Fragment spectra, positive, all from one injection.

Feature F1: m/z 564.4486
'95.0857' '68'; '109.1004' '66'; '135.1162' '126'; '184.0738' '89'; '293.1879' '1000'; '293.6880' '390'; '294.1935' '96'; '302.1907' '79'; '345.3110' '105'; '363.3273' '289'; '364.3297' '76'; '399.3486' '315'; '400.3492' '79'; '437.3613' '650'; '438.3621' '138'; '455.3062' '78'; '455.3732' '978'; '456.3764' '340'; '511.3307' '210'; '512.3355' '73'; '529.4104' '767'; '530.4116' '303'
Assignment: Ion formula C30H62NO8+; adduct and structure open. Class: Glycerolipids. It comes off at 8.4 min.
Fragment ions: 95.0857 = C7H11+; 109.1004 = C8H13+; 135.1162 = C10H15+; 399.3486 = C27H45NO+•; 437.3613 = C27H49O4+; 455.3732 = C27H51O5+; 529.4104 = C30H57O7+ (H2O + NH3 lost)

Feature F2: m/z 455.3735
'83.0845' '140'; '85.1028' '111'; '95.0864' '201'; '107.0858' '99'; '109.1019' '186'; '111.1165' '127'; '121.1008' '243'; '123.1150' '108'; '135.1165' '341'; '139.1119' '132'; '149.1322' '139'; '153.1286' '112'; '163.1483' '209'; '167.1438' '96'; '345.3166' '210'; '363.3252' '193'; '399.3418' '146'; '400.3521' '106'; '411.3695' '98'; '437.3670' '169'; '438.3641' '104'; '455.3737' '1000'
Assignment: Best ion formula, uncertain: C27H51O5+. It comes off at 8.4 min.

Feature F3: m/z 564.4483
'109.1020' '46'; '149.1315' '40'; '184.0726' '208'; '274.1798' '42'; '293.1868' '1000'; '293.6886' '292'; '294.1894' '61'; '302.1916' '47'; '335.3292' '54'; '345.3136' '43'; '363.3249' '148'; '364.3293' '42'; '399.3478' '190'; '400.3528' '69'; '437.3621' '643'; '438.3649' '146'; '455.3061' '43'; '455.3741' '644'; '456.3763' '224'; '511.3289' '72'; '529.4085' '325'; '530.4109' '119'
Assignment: C30H62NO8+; most likely C30H58O8 as [M+NH4]+. No structure assigned. Class: Glycerolipids. It comes off at 8.4 min.
Chance of each structure for C30H58O8 [M+NH4]+: bis(2,3-dihydroxypropyl) tetracosanedioate, O=C(CCCCCCCCCCCCCCCCCCCCCCC(=O)OCC(O)CO)OCC(O)CO 0.29; O=C(CCCCCCCCCCCCCCCCCCCCCCC(=O)OC(CO)CO)OC(CO)CO (in silico) 0.04; something else 0.67
Fragment ions: 109.1020 = C8H13+; 184.0726 = C9H12O4+•; 274.1798 = C17H24NO2+; 399.3478 = C24H47O4+; 437.3621 = C27H49O4+; 455.3741 = C27H51O5+; 529.4085 = C30H57O7+ (H2O + NH3 lost)

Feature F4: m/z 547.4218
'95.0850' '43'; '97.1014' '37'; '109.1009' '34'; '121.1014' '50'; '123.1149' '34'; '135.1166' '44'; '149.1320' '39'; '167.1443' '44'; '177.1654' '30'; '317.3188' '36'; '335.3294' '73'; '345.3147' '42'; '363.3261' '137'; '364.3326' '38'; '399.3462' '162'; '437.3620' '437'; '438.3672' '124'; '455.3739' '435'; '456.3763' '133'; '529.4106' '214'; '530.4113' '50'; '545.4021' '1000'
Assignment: C30H59O8+; most likely C30H58O8 as [M+H]+. No structure assigned. It comes off at 8.5 min.

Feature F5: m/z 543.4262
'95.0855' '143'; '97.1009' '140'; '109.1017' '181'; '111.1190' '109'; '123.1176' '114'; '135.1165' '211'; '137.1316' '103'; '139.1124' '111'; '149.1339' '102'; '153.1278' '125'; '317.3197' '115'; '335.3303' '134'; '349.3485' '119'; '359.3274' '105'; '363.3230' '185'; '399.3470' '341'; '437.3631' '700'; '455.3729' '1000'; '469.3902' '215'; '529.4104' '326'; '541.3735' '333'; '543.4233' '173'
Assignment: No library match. Formula candidates: C31H59O7+, score 0.70. The first would be C31H58O7 as [M+H]+. Under C31H59O7+: fragments: 529.4104 C30H57O7+, 469.3902 C28H53O5+, 455.3729 C27H51O5+, 437.3631 C27H49O4+, 399.3470 C24H47O4+, 335.3303 C23H43O+, 317.3197 C23H41+, 153.1278 C10H17O+, 139.1124 C9H15O+, 137.1316 C10H17+, 135.1165 C10H15+, 123.1176 C9H15+, 109.1017 C8H13+, 97.1009 C7H13+, 95.0855 C7H11+. It comes off at 8.5 min.

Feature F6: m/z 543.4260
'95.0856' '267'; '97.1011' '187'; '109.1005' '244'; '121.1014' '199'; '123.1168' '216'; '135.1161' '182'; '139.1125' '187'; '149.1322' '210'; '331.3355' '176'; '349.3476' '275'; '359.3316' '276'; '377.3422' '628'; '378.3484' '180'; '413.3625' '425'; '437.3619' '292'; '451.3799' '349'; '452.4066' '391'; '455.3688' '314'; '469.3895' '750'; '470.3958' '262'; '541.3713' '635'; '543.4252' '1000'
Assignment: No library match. Formula: undetermined. Fragments with one fitting formula: 149.1322 C11H17+, 123.1168 C9H15+, 121.1014 C9H13+, 97.1011 C7H13+, 95.0856 C7H11+. It comes off at 8.6 min.

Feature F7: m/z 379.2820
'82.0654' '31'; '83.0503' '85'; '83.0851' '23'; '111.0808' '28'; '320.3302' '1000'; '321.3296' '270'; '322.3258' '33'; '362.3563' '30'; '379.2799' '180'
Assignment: Ion formula C21H40NaO4+; adduct and structure open. Another ion of the same compound would help confirm this. Some main peaks are unassigned, so the spectrum may be mixed. It comes off at 8.6 min.

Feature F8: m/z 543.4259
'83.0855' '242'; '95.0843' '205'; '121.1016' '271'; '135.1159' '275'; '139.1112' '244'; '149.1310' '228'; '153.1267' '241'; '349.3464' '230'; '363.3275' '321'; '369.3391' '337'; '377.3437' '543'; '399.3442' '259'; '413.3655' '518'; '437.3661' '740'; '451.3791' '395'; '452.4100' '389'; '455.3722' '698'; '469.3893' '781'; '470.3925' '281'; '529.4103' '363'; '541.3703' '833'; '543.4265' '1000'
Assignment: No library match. Formula: undetermined. Fragments with one fitting formula: 121.1016 C9H13+, 83.0855 C6H11+. It comes off at 8.6 min.

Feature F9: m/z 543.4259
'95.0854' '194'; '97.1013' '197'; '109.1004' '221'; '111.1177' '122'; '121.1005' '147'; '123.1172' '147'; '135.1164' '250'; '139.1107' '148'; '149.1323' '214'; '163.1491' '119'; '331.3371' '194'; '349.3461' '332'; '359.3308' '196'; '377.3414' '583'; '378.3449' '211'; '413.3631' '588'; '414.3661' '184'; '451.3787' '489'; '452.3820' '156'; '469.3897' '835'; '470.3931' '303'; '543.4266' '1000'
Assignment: Best ion formula, uncertain: C31H59O7+. Another ion of the same compound would help confirm this. It comes off at 8.7 min.
Fragment ions: 95.0854 = C7H11+; 97.1013 = C7H13+; 109.1004 = C8H13+; 111.1177 = C8H15+; 121.1005 = C9H13+; 123.1172 = C9H15+; 135.1164 = C10H15+; 149.1323 = C11H17+; 349.3461 = C24H45O+; 377.3414 = C25H45O2+; 413.3631 = C25H49O4+; 451.3787 = C28H51O4+ (C3H8O3 lost); 469.3897 = C28H53O5+ (C3H6O2 lost); 543.4266 = C31H59O7+ precursor

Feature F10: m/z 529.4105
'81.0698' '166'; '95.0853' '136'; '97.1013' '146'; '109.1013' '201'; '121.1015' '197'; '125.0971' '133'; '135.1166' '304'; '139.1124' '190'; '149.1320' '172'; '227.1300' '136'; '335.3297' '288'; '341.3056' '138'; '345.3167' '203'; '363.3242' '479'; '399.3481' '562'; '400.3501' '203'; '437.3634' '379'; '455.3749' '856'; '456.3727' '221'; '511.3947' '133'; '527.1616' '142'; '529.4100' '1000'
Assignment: Best ion formula, uncertain: C30H57O7+. It comes off at 8.7 min.

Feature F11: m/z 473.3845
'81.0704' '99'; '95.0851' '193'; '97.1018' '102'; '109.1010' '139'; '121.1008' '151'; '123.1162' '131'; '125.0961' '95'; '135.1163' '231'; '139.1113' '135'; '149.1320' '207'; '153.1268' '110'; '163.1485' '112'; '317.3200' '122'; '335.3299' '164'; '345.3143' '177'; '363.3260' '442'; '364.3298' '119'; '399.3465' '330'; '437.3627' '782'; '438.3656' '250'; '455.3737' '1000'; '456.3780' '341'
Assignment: A weak lead: MG 24:1;O2, C27H52O6, [M+H]+. It comes off at 8.8 min.
Fragment ions: 81.0704 = C6H9+; 95.0851 = C7H11+; 97.1018 = C7H13+; 109.1010 = C8H13+; 121.1008 = C9H13+; 123.1162 = C9H15+; 125.0961 = C8H13O+; 135.1163 = C10H15+; 139.1113 = C9H15O+; 149.1320 = C11H17+; 153.1268 = C10H17O+; 163.1485 = C12H19+; 335.3299 = C23H43O+; 345.3143 = C24H41O+; 363.3260 = C24H43O2+; 399.3465 = C24H47O4+ (C3H6O2 lost); 437.3627 = C27H49O4+ (2 H2O lost); 455.3737 = C27H51O5+ (H2O lost)

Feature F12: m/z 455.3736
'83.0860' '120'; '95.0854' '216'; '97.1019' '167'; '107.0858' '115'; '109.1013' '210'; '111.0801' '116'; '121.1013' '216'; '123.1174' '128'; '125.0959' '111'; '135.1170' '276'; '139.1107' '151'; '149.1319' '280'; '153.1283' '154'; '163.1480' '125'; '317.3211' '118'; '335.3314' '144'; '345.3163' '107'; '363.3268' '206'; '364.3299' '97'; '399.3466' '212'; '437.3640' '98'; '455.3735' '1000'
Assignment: Best ion formula, uncertain: C27H51O5+. It comes off at 8.8 min.
Fragment ions: 83.0860 = C6H11+; 95.0854 = C7H11+; 97.1019 = C7H13+; 107.0858 = C8H11+; 109.1013 = C8H13+; 111.0801 = C7H11O+; 121.1013 = C9H13+; 123.1174 = C9H15+; 125.0959 = C8H13O+; 135.1170 = C10H15+; 149.1319 = C11H17+; 153.1283 = C10H17O+; 163.1480 = C12H19+; 317.3211 = C23H41+; 335.3314 = C23H43O+; 345.3163 = C24H41O+; 363.3268 = C24H43O2+ (C3H8O3 lost); 399.3466 = C24H47O4+ (C3H4O lost); 437.3640 = C27H49O4+ (H2O lost); 455.3735 = C27H51O5+ precursor

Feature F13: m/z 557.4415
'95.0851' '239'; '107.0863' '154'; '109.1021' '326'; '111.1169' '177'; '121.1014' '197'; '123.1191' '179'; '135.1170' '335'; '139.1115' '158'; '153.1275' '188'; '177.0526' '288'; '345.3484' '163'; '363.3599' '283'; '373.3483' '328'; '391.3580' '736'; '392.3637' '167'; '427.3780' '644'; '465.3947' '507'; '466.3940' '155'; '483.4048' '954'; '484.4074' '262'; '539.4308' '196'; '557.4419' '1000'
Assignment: Best ion formula, uncertain: C32H61O7+. It comes off at 8.8 min.
Fragment ions: 95.0851 = C7H11+; 107.0863 = C8H11+; 109.1021 = C8H13+; 111.1169 = C8H15+; 121.1014 = C9H13+; 135.1170 = C10H15+; 139.1115 = C9H15O+; 153.1275 = C10H17O+; 391.3580 = C26H47O2+; 427.3780 = C26H51O4+; 465.3947 = C29H53O4+ (C3H8O3 lost); 483.4048 = C29H55O5+ (C3H6O2 lost); 539.4308 = C32H59O6+ (H2O lost); 557.4419 = C32H61O7+ precursor

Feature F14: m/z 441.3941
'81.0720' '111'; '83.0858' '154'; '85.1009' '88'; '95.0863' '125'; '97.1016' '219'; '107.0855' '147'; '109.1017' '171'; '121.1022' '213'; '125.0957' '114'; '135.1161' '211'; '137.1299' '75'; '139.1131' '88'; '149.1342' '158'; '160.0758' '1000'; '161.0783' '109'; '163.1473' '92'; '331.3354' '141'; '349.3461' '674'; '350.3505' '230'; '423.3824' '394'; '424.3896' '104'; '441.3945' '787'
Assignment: Ion formula C27H53O4+; adduct and structure open. It comes off at 9.0 min.
Fragment ions: 83.0858 = C6H11+; 85.1009 = C6H13+; 95.0863 = C7H11+; 97.1016 = C7H13+; 107.0855 = C8H11+; 109.1017 = C8H13+; 125.0957 = C8H13O+; 135.1161 = C10H15+; 163.1473 = C12H19+; 331.3354 = C24H43+; 349.3461 = C24H45O+ (C3H8O3 lost); 423.3824 = C27H51O3+ (H2O lost); 441.3945 = C27H53O4+ precursor

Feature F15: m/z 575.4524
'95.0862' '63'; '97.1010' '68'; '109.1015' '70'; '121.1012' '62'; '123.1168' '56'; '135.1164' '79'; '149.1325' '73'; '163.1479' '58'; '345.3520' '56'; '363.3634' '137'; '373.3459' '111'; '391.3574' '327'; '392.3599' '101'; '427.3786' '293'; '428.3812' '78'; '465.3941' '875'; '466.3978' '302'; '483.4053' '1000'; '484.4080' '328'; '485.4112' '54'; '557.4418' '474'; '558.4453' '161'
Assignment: Tentatively bis[(2S)-2,3-dihydroxypropyl] hexacosanedioate, O=C(CCCCCCCCCCCCCCCCCCCCCCCCC(=O)OCC(O)CO)OCC(O)CO or a related isomer (C32H62O8, [M+H]+). Class: Glycerolipids. It comes off at 9.0 min.
Chance of each structure for C32H62O8 [M+H]+: bis[(2S)-2,3-dihydroxypropyl] hexacosanedioate, O=C(CCCCCCCCCCCCCCCCCCCCCCCCC(=O)OCC(O)CO)OCC(O)CO 0.51; O=C(CCCCCCCCCCCCCCCCCCCCCCCCC(=O)OC(CO)CO)OC(CO)CO (in silico) 0.03; something else 0.46
Fragment ions: 95.0862 = C7H11+; 97.1010 = C7H13+; 109.1015 = C8H13+; 121.1012 = C9H13+; 123.1168 = C9H15+; 135.1164 = C10H15+; 149.1325 = C11H17+; 163.1479 = C12H19+; 363.3634 = C25H47O+; 427.3786 = C26H51O4+; 465.3941 = C29H53O4+; 483.4053 = C29H55O5+ (C3H8O3 lost); 557.4418 = C32H61O7+ (H2O lost)

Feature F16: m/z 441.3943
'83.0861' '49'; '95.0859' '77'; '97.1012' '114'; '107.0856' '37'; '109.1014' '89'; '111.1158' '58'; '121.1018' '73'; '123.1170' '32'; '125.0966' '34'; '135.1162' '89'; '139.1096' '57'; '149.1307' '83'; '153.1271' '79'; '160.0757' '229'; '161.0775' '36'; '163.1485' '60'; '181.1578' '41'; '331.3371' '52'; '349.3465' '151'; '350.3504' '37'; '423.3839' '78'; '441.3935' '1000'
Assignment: Ion formula C27H53O4+; adduct and structure open. Class: Glycerolipids. It comes off at 9.0 min.
Fragment ions: 83.0861 = C6H11+; 95.0859 = C7H11+; 97.1012 = C7H13+; 107.0856 = C8H11+; 109.1014 = C8H13+; 111.1158 = C8H15+; 121.1018 = C9H13+; 123.1170 = C9H15+; 125.0966 = C8H13O+; 135.1162 = C10H15+; 153.1271 = C10H17O+; 163.1485 = C12H19+; 181.1578 = C12H21O+; 331.3371 = C24H43+; 349.3465 = C24H45O+ (C3H8O3 lost); 423.3839 = C27H51O3+ (H2O lost); 441.3935 = C27H53O4+ precursor

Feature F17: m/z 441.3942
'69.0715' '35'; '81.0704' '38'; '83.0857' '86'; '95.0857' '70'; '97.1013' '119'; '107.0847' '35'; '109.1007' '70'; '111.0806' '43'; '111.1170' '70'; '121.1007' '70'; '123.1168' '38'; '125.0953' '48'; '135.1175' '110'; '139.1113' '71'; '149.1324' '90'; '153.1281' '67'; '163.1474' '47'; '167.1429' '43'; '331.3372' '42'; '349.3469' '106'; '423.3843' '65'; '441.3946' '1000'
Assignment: A weak lead: MG 24:1, C27H52O4, [M+H]+. It comes off at 9.0 min.
Fragment ions: 81.0704 = C6H9+; 83.0857 = C6H11+; 95.0857 = C7H11+; 97.1013 = C7H13+; 107.0847 = C8H11+; 109.1007 = C8H13+; 111.0806 = C7H11O+; 111.1170 = C8H15+; 121.1007 = C9H13+; 123.1168 = C9H15+; 125.0953 = C8H13O+; 135.1175 = C10H15+; 139.1113 = C9H15O+; 149.1324 = C11H17+; 153.1281 = C10H17O+; 163.1474 = C12H19+; 167.1429 = C11H19O+; 349.3469 = C24H45O+ (C3H8O3 lost); 423.3843 = C27H51O3+ (H2O lost); 441.3946 = C27H53O4+ precursor

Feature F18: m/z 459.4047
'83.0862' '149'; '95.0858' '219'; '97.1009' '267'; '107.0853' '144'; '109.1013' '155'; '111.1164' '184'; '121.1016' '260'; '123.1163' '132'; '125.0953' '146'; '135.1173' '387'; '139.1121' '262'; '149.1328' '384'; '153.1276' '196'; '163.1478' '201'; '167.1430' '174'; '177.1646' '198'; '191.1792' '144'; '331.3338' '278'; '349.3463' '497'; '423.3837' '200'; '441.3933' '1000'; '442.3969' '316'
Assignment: A weak lead: MG 24:0;O, C27H54O5, [M+H]+. It comes off at 9.1 min.
Fragment ions: 83.0862 = C6H11+; 95.0858 = C7H11+; 97.1009 = C7H13+; 107.0853 = C8H11+; 109.1013 = C8H13+; 111.1164 = C8H15+; 121.1016 = C9H13+; 123.1163 = C9H15+; 125.0953 = C8H13O+; 135.1173 = C10H15+; 139.1121 = C9H15O+; 149.1328 = C11H17+; 153.1276 = C10H17O+; 163.1478 = C12H19+; 167.1430 = C11H19O+; 177.1646 = C13H21+; 191.1792 = C14H23+; 349.3463 = C24H45O+; 423.3837 = C27H51O3+ (2 H2O lost); 441.3933 = C27H53O4+ (H2O lost)

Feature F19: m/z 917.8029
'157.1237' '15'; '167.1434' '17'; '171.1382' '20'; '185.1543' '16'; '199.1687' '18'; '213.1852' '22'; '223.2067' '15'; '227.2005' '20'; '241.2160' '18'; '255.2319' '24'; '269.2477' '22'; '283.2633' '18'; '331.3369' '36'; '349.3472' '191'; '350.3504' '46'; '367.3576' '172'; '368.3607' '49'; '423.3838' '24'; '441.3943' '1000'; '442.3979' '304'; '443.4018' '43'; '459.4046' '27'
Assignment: Best ion formula, uncertain: C54H109O10+. Another ion of the same compound would help confirm this. It comes off at 9.1 min.
Fragment ions: 349.3472 = C24H45O+; 367.3576 = C24H47O2+; 441.3943 = C27H53O4+

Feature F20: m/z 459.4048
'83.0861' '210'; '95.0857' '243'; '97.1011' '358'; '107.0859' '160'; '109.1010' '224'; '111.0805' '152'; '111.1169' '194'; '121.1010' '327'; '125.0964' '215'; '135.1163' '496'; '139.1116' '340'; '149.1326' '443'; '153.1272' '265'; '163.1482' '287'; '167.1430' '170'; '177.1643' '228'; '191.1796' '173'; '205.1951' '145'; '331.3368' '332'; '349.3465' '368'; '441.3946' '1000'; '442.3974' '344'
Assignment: A weak lead: MG 24:0;O, C27H54O5, [M+H]+. It comes off at 9.2 min.
Fragment ions: 83.0861 = C6H11+; 95.0857 = C7H11+; 97.1011 = C7H13+; 107.0859 = C8H11+; 109.1010 = C8H13+; 111.0805 = C7H11O+; 111.1169 = C8H15+; 121.1010 = C9H13+; 125.0964 = C8H13O+; 135.1163 = C10H15+; 139.1116 = C9H15O+; 149.1326 = C11H17+; 153.1272 = C10H17O+; 163.1482 = C12H19+; 167.1430 = C11H19O+; 177.1643 = C13H21+; 191.1796 = C14H23+; 205.1951 = C15H25+; 331.3368 = C24H43+; 349.3465 = C24H45O+; 441.3946 = C27H53O4+ (H2O lost)

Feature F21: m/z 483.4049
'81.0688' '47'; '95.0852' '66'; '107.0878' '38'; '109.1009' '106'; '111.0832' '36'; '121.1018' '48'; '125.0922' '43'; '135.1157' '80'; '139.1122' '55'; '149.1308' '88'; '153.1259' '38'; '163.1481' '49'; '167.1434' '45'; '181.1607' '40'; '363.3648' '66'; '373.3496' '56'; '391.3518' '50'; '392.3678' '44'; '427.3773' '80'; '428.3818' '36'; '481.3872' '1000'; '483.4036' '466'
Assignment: Best ion formula, uncertain: C29H55O5+. A better scan would help confirm this. It comes off at 9.3 min.

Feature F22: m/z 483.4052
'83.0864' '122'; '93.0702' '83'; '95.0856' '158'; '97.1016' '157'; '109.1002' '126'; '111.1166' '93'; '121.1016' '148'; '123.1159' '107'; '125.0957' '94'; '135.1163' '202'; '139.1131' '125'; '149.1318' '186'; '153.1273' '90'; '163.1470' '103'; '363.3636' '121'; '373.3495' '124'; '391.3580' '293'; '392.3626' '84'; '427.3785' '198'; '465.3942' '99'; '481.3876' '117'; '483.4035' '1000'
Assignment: C29H55O5+; most likely C29H54O5 as [M+H]+. No structure assigned. It comes off at 9.4 min.
Chance of each structure for C29H54O5 [M+H]+: O=C1CCCCCCCCCCCCCCCCCCCCCCCCC(=O)OC(CO)CO1 (in silico) 0.16; something else 0.84
Fragment ions: 83.0864 = C6H11+; 93.0702 = C7H9+; 95.0856 = C7H11+; 97.1016 = C7H13+; 111.1166 = C8H15+; 121.1016 = C9H13+; 123.1159 = C9H15+; 125.0957 = C8H13O+; 135.1163 = C10H15+; 149.1318 = C11H17+; 153.1273 = C10H17O+; 391.3580 = C26H47O2+ (C3H8O3 lost); 427.3785 = C26H51O4+ (C3H4O lost); 465.3942 = C29H53O4+ (H2O lost); 483.4035 = C29H55O5+ precursor

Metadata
Source given for the study: food metagenome
Instrument: maXis
Preparation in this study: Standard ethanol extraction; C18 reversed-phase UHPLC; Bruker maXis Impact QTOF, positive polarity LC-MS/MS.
Study design: Global FoodOmics survey of grain, nut, seed and legume foods, each extracted with ethanol and profiled by untargeted LC-MS/MS. The runs compare food types; no intervention is applied.
Method: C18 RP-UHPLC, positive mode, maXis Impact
Extract: ethanol
Data set: GFOP - Food - Plate11 grain nut
